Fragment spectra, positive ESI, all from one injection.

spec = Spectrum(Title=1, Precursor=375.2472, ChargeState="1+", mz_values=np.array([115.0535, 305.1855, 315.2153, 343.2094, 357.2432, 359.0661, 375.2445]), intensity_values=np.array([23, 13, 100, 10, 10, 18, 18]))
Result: Tentative composition C21H36NaO4+. Another ion of the same compound would help confirm this. Some main peaks are unassigned, so the spectrum may be mixed. Retention 1013 s.

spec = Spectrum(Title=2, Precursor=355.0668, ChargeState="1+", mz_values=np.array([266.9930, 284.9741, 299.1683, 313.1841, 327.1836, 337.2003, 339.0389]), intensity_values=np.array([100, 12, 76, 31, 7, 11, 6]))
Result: Likely siloxane background ion. This scan alone may not settle the call. Estimated probability 0.93. Retention 1018 s.

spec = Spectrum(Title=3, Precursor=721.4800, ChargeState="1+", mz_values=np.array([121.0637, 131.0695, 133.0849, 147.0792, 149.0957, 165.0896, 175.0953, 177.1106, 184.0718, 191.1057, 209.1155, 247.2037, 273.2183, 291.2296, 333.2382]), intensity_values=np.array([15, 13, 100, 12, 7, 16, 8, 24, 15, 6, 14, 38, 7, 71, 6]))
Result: Ion C36H69N2O12+, likely [M+NH4]+ of C36H65NO12; structure open. Estimated probability 0.76. Retention 1020 s.
Peaks:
  m/z 121.0637 C8H9O+
  m/z 131.0695 C6H11O3+
  m/z 133.0849 C6H13O3+
  m/z 147.0792 C10H11O+
  m/z 149.0957 C10H13O+
  m/z 165.0896 C10H13O2+
  m/z 175.0953 C8H15O4+
  m/z 177.1106 C8H17O4+
  m/z 184.0718 C9H12O4+•
  m/z 191.1057 C12H15O2+
  m/z 209.1155 C12H17O3+
  m/z 247.2037 C17H27O+
  m/z 273.2183 C19H29O+
  m/z 291.2296 C19H31O2+
  m/z 333.2382 C21H33O3+

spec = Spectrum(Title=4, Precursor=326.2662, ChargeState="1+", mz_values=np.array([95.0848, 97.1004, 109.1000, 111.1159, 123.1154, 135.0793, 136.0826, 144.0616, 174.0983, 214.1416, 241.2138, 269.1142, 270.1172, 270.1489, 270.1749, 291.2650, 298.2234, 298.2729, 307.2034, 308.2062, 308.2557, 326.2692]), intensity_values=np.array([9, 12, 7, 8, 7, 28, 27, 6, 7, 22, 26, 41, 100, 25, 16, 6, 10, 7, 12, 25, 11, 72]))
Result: Neutral losses: H2O to 308.2557. Small ions: 123.1154 C9H15+, 111.1159 C8H15+, 109.1000 C8H13+, 97.1004 C7H13+, 95.0848 C7H11+. No formula scored well. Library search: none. Retention 1021 s.

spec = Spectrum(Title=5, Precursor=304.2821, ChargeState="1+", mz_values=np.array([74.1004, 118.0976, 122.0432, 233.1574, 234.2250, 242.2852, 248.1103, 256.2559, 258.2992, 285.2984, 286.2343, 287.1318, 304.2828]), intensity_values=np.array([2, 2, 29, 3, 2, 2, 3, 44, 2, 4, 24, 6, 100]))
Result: Ion formula C17H38NO3+; adduct and structure open. This scan alone may not settle the call. Retention 1026 s.

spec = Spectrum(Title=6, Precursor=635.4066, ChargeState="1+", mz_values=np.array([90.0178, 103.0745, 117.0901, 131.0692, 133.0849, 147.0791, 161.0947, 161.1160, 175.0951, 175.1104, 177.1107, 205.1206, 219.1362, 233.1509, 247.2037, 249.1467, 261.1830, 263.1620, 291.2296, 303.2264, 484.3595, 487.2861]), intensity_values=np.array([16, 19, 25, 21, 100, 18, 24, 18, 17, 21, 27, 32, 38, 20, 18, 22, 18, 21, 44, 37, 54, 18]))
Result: Small ions: 161.1160 C8H17O3+, 133.0849 C6H13O3+, 131.0692 C6H11O3+, 117.0901 C6H13O2+, 103.0745 C5H11O2+. Candidate ion formulas, none certain: C31H59N2O11+ (100% of fragment height). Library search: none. Retention 1027 s.

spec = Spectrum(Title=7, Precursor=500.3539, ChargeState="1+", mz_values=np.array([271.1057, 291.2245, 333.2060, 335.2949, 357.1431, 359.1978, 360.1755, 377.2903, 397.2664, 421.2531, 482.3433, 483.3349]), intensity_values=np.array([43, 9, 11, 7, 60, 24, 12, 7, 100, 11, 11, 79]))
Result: Ion formula C27H50NO7+; adduct and structure open. This scan alone may not settle the call. Some main peaks are unassigned, so the spectrum may be mixed. Retention 1032 s.

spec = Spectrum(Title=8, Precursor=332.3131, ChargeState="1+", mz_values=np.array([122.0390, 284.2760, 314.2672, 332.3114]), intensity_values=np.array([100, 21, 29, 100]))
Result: Ion formula C19H42NO3+; adduct and structure open. This scan alone may not settle the call. Some main peaks are unassigned, so the spectrum may be mixed. Retention 1035 s.

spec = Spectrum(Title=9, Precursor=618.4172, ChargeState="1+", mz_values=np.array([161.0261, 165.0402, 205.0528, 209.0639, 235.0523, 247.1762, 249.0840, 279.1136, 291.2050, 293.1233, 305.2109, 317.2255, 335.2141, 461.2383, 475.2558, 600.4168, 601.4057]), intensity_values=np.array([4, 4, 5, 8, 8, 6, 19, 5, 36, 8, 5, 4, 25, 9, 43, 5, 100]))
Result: Ion formula C32H60NO10+; adduct and structure open. This scan alone may not settle the call. Some main peaks are unassigned, so the spectrum may be mixed. Retention 1037 s.

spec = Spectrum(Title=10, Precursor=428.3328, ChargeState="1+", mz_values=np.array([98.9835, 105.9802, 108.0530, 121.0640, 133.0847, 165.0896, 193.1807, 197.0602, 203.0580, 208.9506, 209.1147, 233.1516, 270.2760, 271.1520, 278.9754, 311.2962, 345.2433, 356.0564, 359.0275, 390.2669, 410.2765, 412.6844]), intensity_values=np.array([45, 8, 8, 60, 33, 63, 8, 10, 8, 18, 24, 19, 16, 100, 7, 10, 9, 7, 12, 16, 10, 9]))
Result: Ion C24H46NO5+, likely [M+NH4]+ of C24H42O5; structure open. Estimated probability 0.81. Retention 1050 s.
Peaks:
  m/z 121.0640 C8H9O+
  m/z 165.0896 C10H13O2+
  m/z 209.1147 C12H17O3+
  m/z 233.1516 C15H21O2+ loss of C9H25NO3
  m/z 270.2760 C17H36NO+ loss of C7H10O4
  m/z 271.1520 C14H23O5+ loss of C10H23N

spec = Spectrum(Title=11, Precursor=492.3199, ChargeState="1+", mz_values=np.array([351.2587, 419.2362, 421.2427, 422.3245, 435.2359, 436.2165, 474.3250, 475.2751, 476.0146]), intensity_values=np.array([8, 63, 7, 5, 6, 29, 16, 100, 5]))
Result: Tentative composition C28H47NO4P+. This scan alone may not settle the call. Some main peaks are unassigned, so the spectrum may be mixed. Retention 1052 s.

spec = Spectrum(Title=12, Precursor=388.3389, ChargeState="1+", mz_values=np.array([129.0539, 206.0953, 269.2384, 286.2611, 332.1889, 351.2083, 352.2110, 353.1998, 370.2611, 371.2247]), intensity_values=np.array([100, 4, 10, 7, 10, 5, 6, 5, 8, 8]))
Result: Tentative composition C22H46NO4+. Estimated probability 0.80. Retention 1056 s.
Candidates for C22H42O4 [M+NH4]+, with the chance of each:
  Dioctyl adipate, CCCCCCCCOC(=O)CCCCC(=O)OCCCCCCCC: 0.13
  Di(2-ethylhexyl) adipate, CCCCC(CC)COC(=O)CCCCC(=O)OCC(CC)CCCC: 0.11
  not listed: 0.76
Peaks:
  m/z 129.0539 C6H9O3+

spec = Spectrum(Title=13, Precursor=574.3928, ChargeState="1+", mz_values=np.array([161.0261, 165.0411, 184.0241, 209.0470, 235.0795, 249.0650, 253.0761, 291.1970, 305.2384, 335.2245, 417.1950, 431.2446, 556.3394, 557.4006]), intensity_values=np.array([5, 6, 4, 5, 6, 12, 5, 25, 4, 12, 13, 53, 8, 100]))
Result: Tentative composition C30H56NO9+. This scan alone may not settle the call. Some main peaks are unassigned, so the spectrum may be mixed. Retention 1058 s.

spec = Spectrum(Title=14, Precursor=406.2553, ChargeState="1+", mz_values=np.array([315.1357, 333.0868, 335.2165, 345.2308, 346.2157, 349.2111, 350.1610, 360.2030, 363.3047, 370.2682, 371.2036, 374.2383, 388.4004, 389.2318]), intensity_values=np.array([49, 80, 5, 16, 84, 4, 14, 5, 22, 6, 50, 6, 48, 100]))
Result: Tentative composition C23H36NO5+. This scan alone may not settle the call. Some main peaks are unassigned, so the spectrum may be mixed. Retention 1061 s.

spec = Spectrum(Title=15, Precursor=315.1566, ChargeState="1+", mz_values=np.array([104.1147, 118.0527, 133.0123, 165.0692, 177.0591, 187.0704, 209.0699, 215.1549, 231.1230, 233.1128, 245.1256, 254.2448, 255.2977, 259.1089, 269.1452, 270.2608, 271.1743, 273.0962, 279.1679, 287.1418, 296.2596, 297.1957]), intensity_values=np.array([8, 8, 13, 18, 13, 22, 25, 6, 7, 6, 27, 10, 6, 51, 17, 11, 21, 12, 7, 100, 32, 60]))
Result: Tentative composition C19H23O4+. This scan alone may not settle the call. Retention 1062 s.

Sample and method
Organism or sample type: Homo sapiens
Instrument: LTQ Orbitrap Velos
Preparation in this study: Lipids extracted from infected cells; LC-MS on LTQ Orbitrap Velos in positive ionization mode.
Treatment: mock infection
Time: 24 h post-infection
Material: cells
Method: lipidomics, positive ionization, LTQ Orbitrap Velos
Strain: 2B4
Dose: MOI 5
Dataset: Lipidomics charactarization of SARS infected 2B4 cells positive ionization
